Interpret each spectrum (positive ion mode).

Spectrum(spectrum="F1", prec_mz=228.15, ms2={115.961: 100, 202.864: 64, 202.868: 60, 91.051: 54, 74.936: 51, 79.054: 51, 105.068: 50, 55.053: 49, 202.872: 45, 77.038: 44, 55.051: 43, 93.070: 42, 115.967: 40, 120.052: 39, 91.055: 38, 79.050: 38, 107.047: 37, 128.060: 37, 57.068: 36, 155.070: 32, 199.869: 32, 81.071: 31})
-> Small ions: 93.070 C7H9+, 77.038 C6H5+. RT = 1976 s

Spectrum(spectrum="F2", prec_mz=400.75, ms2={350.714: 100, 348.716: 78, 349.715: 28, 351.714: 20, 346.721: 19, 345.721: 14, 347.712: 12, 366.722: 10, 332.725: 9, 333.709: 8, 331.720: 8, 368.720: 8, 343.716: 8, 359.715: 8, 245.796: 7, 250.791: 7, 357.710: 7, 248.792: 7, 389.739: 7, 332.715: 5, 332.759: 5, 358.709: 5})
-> Likely inorganic or metal-containing ion. This scan alone may not settle the call. RT = 1971 s

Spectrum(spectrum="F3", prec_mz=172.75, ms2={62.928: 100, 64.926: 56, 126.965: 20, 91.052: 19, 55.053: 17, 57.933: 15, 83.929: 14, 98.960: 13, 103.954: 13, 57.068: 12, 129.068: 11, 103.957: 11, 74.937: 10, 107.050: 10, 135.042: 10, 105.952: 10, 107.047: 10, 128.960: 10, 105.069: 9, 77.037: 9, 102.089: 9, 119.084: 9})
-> Unassigned. RT = 1975 s

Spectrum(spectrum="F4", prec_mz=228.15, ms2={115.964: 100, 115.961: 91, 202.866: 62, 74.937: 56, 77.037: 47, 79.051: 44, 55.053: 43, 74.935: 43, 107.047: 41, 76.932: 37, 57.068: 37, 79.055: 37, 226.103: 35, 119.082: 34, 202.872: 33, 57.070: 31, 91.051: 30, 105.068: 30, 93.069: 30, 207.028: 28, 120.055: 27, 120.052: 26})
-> Small ions: 120.055 C6H6N3+, 57.070 C4H9+. RT = 1975 s

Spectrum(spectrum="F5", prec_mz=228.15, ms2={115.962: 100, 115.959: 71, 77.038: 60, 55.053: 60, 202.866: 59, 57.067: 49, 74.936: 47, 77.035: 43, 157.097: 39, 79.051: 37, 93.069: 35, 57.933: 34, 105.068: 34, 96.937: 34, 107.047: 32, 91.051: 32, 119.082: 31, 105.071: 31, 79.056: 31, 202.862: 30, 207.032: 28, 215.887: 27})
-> Small ions: 77.038 C6H5+. RT = 1972 s

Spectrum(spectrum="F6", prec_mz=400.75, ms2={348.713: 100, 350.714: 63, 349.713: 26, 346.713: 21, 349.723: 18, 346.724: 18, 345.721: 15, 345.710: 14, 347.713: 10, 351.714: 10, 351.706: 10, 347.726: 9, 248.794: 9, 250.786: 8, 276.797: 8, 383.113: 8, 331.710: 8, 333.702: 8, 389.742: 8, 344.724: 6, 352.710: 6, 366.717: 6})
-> Likely inorganic or metal-containing ion. RT = 1975 s

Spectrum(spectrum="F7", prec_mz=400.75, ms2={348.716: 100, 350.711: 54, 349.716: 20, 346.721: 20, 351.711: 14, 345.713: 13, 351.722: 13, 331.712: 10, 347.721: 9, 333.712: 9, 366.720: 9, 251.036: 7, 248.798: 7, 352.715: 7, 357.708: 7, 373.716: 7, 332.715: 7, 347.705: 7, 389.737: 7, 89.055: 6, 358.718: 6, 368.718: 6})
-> Likely inorganic or metal-containing ion. RT = 1973 s

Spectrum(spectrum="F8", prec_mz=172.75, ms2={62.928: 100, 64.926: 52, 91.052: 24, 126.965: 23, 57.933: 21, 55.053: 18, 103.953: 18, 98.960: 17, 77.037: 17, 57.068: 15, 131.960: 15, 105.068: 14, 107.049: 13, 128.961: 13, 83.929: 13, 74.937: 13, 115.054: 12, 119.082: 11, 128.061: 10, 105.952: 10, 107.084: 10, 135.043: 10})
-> Unknown. RT = 1972 s

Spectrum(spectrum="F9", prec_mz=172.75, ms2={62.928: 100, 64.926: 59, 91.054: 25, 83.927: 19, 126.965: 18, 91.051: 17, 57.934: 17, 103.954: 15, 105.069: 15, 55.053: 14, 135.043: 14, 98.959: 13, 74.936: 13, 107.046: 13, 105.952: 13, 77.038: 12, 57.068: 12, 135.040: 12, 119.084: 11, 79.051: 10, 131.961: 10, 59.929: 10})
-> Unassigned. RT = 1976 s

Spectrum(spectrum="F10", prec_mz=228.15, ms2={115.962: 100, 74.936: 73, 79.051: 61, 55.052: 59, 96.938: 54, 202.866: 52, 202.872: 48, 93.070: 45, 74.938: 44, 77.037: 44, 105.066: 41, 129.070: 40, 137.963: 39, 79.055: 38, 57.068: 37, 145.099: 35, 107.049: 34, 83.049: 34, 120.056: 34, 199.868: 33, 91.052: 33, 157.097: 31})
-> Small ions: 129.070 C10H9+, 120.056 C6H6N3+, 93.070 C7H9+. RT = 1973 s

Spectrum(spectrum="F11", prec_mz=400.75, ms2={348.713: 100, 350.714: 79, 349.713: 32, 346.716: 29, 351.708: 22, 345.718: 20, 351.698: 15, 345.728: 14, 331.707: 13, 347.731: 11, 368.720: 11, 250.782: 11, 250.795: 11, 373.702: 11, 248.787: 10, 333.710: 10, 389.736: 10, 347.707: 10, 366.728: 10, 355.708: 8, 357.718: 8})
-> Likely inorganic or metal-containing ion. RT = 1976 s

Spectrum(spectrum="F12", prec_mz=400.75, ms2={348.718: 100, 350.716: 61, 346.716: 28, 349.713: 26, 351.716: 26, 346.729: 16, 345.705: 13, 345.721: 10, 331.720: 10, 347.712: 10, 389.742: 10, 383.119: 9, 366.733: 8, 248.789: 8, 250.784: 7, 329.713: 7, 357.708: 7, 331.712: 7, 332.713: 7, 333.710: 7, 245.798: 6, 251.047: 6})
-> Likely inorganic or metal-containing ion. RT = 1976 s

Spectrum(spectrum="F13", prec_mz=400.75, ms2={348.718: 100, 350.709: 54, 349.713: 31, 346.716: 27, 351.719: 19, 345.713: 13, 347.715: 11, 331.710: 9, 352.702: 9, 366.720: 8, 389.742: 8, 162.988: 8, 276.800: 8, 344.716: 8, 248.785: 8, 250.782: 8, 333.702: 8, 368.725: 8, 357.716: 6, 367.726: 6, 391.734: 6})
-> Likely inorganic or metal-containing ion. RT = 1972 s

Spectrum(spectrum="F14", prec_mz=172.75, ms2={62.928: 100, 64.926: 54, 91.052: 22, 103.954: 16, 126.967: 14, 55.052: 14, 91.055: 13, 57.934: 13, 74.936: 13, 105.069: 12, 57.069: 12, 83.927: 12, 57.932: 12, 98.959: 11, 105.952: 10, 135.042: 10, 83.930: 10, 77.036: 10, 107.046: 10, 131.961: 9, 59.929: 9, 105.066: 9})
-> Not annotated. RT = 1971 s

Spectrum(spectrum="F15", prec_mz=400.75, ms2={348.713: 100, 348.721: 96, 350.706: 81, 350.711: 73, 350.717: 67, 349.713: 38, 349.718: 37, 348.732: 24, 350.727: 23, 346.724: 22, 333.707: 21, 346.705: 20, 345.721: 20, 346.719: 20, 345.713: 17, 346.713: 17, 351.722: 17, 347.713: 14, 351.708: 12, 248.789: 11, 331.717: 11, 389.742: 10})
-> Likely inorganic or metal-containing ion. RT = 1974 s

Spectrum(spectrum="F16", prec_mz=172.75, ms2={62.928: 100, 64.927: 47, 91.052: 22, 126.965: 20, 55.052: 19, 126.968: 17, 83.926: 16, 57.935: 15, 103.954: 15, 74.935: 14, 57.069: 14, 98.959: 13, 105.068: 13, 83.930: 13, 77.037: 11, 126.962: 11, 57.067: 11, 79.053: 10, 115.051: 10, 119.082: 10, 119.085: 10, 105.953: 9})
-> Unknown. RT = 1973 s

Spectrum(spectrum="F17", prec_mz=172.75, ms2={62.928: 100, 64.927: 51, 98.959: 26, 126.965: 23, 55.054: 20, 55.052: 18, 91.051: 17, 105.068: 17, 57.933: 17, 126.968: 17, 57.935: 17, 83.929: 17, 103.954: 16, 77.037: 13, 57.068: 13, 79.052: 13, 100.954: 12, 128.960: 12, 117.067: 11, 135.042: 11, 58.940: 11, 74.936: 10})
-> Unassigned. RT = 1972 s

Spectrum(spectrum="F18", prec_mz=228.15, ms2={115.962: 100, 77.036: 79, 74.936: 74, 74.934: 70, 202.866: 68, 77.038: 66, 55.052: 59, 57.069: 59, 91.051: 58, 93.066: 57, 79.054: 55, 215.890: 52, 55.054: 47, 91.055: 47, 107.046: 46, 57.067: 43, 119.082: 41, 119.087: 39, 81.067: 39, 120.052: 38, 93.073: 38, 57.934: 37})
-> Small ions: 77.038 C6H5+, 55.054 C4H7+. RT = 1977 s

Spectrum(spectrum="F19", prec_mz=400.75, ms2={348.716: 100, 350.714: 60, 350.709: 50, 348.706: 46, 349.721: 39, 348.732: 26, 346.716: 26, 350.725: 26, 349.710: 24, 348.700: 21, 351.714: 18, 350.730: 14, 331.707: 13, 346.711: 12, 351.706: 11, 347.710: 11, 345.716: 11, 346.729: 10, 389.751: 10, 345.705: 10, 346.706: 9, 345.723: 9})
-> Likely inorganic or metal-containing ion. RT = 1973 s

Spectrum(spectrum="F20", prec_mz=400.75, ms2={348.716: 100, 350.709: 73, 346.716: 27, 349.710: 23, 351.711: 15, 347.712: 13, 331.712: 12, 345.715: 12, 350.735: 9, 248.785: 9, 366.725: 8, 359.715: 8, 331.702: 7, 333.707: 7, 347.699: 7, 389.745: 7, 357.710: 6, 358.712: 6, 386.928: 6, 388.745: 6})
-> Likely inorganic or metal-containing ion. RT = 1971 s

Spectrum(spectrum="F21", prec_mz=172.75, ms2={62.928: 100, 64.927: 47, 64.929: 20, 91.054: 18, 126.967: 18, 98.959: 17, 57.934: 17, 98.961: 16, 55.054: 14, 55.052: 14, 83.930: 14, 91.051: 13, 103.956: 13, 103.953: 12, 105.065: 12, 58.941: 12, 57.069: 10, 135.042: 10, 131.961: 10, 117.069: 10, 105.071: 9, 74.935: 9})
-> Unassigned. RT = 1977 s

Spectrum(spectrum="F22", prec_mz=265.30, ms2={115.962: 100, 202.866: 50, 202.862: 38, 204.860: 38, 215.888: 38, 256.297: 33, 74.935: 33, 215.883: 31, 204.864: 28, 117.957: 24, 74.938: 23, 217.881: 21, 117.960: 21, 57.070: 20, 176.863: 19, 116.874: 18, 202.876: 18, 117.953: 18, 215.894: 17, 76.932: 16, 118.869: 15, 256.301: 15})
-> Small ions: 57.070 C4H9+. RT = 1975 s

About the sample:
Study organism: Water
Study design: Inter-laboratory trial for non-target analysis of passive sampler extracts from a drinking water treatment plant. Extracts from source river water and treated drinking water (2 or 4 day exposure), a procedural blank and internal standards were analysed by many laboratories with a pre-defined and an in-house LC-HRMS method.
Sample metadata: material: drinking water passive sampler extract; method: in-house method, reversed-phase LC-HRMS
Accession: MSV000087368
